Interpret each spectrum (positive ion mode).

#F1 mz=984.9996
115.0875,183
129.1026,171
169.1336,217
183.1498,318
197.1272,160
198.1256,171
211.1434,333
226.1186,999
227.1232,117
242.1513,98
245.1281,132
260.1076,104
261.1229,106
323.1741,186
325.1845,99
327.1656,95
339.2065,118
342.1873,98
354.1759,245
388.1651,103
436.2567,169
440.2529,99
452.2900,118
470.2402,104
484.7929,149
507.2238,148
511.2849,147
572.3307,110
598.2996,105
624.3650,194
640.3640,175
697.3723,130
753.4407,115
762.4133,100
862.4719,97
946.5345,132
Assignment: Small ions: 169.1336 C9H17N2O+, 129.1026 C6H13N2O+. No confident formula. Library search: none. Retention 5.0 min.

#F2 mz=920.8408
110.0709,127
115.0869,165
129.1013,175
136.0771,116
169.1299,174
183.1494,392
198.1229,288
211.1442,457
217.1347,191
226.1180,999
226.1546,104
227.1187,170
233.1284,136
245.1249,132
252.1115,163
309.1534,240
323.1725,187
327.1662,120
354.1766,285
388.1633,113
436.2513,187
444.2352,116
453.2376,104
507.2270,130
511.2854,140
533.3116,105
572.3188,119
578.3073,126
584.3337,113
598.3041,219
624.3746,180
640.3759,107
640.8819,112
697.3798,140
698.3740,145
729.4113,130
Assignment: Small ions: 115.0869 C5H11N2O+, 110.0709 C5H8N3+. No confident formula. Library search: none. Retention 5.1 min.

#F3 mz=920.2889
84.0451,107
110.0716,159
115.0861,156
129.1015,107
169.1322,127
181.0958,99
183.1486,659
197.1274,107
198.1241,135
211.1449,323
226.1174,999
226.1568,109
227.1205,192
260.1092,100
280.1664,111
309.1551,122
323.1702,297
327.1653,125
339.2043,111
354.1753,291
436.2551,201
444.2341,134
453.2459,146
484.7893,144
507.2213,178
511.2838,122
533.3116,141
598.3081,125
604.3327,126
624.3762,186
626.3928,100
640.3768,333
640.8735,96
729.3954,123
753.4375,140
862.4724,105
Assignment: Small ions: 115.0861 C5H11N2O+, 84.0451 C4H6NO+. No confident formula. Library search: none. Retention 5.1 min.

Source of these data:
Species: Homo sapiens
Acquired on: maXis
Study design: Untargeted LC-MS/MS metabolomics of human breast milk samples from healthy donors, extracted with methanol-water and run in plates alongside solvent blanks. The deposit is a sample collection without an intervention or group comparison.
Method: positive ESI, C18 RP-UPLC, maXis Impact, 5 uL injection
Extract: methanol-water (4:1)
Material: breast milk
Clinical group: healthy
